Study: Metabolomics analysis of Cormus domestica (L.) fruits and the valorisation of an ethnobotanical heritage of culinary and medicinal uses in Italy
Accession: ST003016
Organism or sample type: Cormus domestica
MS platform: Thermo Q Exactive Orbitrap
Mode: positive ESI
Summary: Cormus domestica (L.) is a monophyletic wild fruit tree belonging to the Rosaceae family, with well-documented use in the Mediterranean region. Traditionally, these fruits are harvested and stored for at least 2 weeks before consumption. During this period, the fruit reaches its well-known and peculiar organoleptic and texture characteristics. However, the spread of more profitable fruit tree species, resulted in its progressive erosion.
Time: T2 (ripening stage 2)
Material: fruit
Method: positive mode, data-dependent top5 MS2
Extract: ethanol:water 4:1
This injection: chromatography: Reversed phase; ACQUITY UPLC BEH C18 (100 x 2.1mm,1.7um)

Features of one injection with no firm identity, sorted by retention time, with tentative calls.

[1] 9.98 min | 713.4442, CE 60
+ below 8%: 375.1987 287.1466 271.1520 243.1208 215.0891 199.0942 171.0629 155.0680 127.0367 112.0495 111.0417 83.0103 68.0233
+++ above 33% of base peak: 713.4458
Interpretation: Ion C36H66NaO12+, likely [M+Na]+ of C36H66O12; structure open. (p = 0.87).
Ranked candidates for C36H66O12 [M+Na]+: 0.33 Octoxynol-11, CC(C)(C)CC(C)(C)c1ccc(OCCOCCOCCOCCOCCOCCOCCOCCOCCOCCOCCO)cc1; 0.23 CCCCCCCCc1ccc(OCCOCCOCCOCCOCCOCCOCCOCCOCCOCCOCCO)cc1; 0.44 something else
Peak assignments: 713.4458 C36H66NaO12+ (precursor); 375.1987 C16H32NaO8+; 287.1466 C12H24NaO6+; 271.1520 C12H24NaO5+; 243.1208 C10H20NaO5+; 215.0891 C8H16NaO5+; 199.0942 C8H16NaO4+; 171.0629 C6H12NaO4+; 155.0680 C6H12NaO3+; 127.0367 C4H8NaO3+; 111.0417 C4H8NaO2+; 83.0103 C2H4NaO2+

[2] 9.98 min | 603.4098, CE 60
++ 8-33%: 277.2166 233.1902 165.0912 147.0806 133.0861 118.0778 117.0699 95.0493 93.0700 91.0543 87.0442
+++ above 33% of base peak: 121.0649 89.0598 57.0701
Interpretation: Tentatively Igepal CA, CC(C)(C)CC(C)(C)c1ccc(OCCOCCOCCOCCOCCOCCOCCOCCOCCO)cc1 (C32H58O10, [M+H]+). Likely class: Benzene and substituted derivatives. (p = 0.55).
Ranked candidates for C32H58O10 [M+H]+: 0.55 Igepal CA, CC(C)(C)CC(C)(C)c1ccc(OCCOCCOCCOCCOCCOCCOCCOCCOCCO)cc1; 0.45 something else
Peak assignments: 277.2166 C18H29O2+; 233.1902 C16H25O+; 165.0912 C10H13O2+; 147.0806 C10H11O+; 133.0861 C6H13O3+; 121.0649 C8H9O+; 118.0778 C9H10+•; 117.0699 C9H9+; 95.0493 C6H7O+; 93.0700 C7H9+; 91.0543 C7H7+; 89.0598 C4H9O2+; 87.0442 C4H7O2+; 57.0701 C4H9+

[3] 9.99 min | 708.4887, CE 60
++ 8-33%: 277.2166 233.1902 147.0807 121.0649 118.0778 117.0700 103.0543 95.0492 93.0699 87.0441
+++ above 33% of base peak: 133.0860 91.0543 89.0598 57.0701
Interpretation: [M+NH4]+ of C36H66O12, probably Octoxynol-11, CC(C)(C)CC(C)(C)c1ccc(OCCOCCOCCOCCOCCOCCOCCOCCOCCOCCOCCO)cc1. (p = 0.73).
Ranked candidates for C36H66O12 [M+NH4]+: 0.73 Octoxynol-11, CC(C)(C)CC(C)(C)c1ccc(OCCOCCOCCOCCOCCOCCOCCOCCOCCOCCOCCO)cc1; 0.03 CCCCCCCCc1ccc(OCCOCCOCCOCCOCCOCCOCCOCCOCCOCCOCCO)cc1; 0.24 something else
Peak assignments: 277.2166 C18H29O2+; 233.1902 C16H25O+; 147.0807 C10H11O+; 133.0860 C6H13O3+; 121.0649 C8H9O+; 118.0778 C9H10+•; 117.0700 C9H9+; 103.0543 C8H7+; 95.0492 C6H7O+; 93.0699 C7H9+; 91.0543 C7H7+; 89.0598 C4H9O2+; 87.0441 C4H7O2+; 57.0701 C4H9+
